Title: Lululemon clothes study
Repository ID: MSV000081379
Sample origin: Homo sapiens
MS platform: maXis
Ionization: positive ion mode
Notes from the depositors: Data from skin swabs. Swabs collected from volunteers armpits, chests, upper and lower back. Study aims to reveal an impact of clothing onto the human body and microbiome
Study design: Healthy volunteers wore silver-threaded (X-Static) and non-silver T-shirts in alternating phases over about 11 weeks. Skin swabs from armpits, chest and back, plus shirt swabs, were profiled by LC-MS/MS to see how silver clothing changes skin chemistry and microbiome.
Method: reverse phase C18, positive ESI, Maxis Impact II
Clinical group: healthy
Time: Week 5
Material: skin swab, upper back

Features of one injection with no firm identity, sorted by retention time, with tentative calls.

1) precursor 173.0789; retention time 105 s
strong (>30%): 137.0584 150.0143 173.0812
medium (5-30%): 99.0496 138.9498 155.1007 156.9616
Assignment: Ion formula probably C8H13O4+. This scan alone may not settle the call.

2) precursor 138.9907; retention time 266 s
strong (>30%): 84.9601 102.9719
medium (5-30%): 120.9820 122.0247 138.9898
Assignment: Likely calcium adduct ion: CaCH7O5+.

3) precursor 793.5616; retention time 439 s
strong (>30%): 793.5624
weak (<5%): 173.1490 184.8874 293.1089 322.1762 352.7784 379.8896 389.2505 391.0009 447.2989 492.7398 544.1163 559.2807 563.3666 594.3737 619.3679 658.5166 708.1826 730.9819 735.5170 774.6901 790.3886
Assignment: The ion is C40H82NaO13+. Another ion of the same compound would help confirm this.

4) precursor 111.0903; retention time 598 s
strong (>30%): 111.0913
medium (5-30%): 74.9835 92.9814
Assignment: The ion is C6H11N2+. This scan alone may not settle the call.
